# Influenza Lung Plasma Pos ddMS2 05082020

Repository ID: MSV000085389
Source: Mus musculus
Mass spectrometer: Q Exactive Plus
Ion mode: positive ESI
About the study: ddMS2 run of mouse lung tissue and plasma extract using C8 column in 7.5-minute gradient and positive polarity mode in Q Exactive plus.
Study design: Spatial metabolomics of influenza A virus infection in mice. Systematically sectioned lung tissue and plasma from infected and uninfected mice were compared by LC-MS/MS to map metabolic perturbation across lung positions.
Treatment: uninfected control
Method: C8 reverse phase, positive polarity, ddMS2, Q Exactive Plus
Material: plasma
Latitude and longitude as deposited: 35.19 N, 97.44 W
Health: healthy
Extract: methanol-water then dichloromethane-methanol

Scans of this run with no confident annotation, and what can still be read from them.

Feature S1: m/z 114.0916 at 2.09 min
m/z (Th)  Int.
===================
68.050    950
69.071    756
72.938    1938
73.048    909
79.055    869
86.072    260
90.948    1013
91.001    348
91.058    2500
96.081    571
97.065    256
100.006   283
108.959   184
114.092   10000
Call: Likely formula C6H11NO ([M+H]+, ion C6H12NO+).

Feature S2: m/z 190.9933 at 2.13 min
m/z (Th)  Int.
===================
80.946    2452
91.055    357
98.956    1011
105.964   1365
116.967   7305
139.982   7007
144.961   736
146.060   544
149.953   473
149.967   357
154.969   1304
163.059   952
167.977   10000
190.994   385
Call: Likely inorganic or metal-containing ion.

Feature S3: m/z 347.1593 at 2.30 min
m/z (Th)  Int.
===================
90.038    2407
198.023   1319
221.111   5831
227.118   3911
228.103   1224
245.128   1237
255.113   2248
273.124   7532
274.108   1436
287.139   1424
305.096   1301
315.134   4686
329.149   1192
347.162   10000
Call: Likely formula C18H22N2O5 ([M+H]+, ion C18H23N2O5+).
Assigned peaks: 347.162 C18H23N2O5+ precursor | 315.134 C17H19N2O4+ | 274.108 C15H16NO4+ | 273.124 C15H17N2O3+ | 255.113 C15H15N2O2+ | 228.103 C14H14NO2+ | 227.118 C14H15N2O+
Possible structures for C18H22N2O5 [M+H]+ (probability): COC(=O)C=C(Nc1ccc2c(c1)C(C)(C)CC(=O)N2C)C(=O)OC: 0.10 | CCN1C(=O)C(C)(C)c2cc(NC(=CC(=O)OC)C(=O)OC)ccc21: 0.06 | other: 0.84

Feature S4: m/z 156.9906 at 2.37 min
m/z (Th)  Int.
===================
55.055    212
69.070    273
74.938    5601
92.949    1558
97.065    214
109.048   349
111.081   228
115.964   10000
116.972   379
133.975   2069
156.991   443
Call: Likely inorganic or metal-containing ion.

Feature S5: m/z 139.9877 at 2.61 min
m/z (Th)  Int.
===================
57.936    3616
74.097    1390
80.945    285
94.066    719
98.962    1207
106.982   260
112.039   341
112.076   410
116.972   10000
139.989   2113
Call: Likely inorganic or metal-containing ion.

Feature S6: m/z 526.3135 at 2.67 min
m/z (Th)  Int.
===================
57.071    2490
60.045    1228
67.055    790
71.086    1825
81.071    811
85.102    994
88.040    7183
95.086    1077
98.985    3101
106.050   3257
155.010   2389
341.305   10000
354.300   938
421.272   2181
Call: Composition C24H49NO9P+; not identified further. Class: Glycerophospholipids.
Assigned peaks: 421.272 C21H42O6P+ | 155.010 C3H8O5P+ | 106.050 C3H8NO3+ | 98.985 H4O4P+ | 95.086 C7H11+ | 88.040 C3H6NO2+ | 85.102 C6H13+ | 81.071 C6H9+ | 71.086 C5H11+ | 67.055 C5H7+ | 60.045 C2H6NO+ | 57.071 C4H9+

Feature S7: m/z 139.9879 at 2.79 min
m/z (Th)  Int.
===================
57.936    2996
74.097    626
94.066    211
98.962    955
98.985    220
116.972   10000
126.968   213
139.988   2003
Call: Likely inorganic or metal-containing ion. This scan alone may not settle the call.

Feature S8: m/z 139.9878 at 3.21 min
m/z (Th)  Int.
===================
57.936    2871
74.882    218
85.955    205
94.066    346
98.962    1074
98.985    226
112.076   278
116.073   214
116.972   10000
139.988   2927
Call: Likely inorganic or metal-containing ion.
